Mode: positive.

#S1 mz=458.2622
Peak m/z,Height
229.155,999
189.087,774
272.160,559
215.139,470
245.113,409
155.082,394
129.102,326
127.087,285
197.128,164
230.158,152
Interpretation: Small ions: 155.082 C7H11N2O2+, 127.087 C6H11N2O+. Tentative formulas, best first: C20H36N5O7+ (score 0.08, explains 93%). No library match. It comes off at 1.8 min.

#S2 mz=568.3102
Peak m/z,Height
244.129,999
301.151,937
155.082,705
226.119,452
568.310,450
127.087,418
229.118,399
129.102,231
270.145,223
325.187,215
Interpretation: Ion C25H42N7O8+, likely [M+H]+ of C25H41N7O8; structure open. Class: Polypeptides. (p = 0.76). It comes off at 1.8 min.
Peak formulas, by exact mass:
- 127.087: C6H11N2O+
- 155.082: C7H11N2O2+
- 226.119: C10H16N3O3+
- 229.118: C10H17N2O4+
- 244.129: C10H18N3O4+
- 270.145: C12H20N3O4+
- 301.151: C12H21N4O5+
- 568.310: precursor

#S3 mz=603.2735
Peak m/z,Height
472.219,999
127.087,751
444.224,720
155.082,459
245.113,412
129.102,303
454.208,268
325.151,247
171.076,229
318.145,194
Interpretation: Small ions: 171.076 C7H11N2O3+, 155.082 C7H11N2O2+, 127.087 C6H11N2O+. Formula: undetermined. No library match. It comes off at 2.1 min.

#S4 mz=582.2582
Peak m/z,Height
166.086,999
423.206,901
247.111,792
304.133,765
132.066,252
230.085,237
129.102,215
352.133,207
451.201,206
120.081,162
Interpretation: Small ions: 132.066 C5H10NO3+. Formula: undetermined. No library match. It comes off at 2.2 min.

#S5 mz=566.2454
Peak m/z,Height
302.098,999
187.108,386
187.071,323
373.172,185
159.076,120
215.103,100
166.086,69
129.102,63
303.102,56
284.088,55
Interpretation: Best ion formula, uncertain: C25H36N5O10+. (p = 0.80). It comes off at 2.6 min.
Peak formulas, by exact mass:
- 159.076: C6H11N2O3+
- 166.086: C9H12NO2+
- 187.071: C7H11N2O4+
- 187.108: C8H15N2O3+
- 215.103: C9H15N2O4+
- 284.088: C11H14N3O6+
- 302.098: C11H16N3O7+
- 373.172: C15H25N4O7+

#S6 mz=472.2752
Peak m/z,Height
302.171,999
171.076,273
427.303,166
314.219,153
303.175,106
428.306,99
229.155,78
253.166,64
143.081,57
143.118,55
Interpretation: Small ions: 171.076 C7H11N2O3+, 143.118 C7H15N2O+, 143.081 C6H11N2O2+. Formula: undetermined. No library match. It comes off at 2.8 min.

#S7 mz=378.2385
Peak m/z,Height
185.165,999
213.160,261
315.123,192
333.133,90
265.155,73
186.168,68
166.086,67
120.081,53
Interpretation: [M+H]+ of C20H31N3O4; a weak lead is Val-Leu-Phe, CC(C)CC(NC(=O)C(N)C(C)C)C(=O)NC(Cc1ccccc1)C(=O)O or something close to it. Class: Polypeptides. (p = 0.52). It comes off at 3.0 min.
Possible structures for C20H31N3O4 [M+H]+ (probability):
- Val-Leu-Phe, CC(C)CC(NC(=O)C(N)C(C)C)C(=O)NC(Cc1ccccc1)C(=O)O, p=4%
- Val-Ile-Phe, CCC(C)C(NC(=O)C(N)C(C)C)C(=O)NC(Cc1ccccc1)C(=O)O, p=4%
- Ile-Val-Phe, CCC(C)C(N)C(=O)NC(C(=O)NC(Cc1ccccc1)C(=O)O)C(C)C, p=4%
- Leu-Val-Phe, CC(C)CC(N)C(=O)NC(C(=O)NC(Cc1ccccc1)C(=O)O)C(C)C, p=3%
- something else, p=85%
Peak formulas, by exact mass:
- 166.086: C9H12NO2+
- 185.165: C10H21N2O+
- 213.160: C11H21N2O2+
- 265.155: C14H21N2O3+

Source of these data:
Organism or sample type: Bacillus sp. OK077
MS platform: Q Exactive
Strain: Bacillus sp. OK077
Medium: R2A
Method: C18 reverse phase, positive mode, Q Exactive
Extract: methanol-water (1:1)
Material: culture supernatant
Study: Populus trees 153 microbial isolates
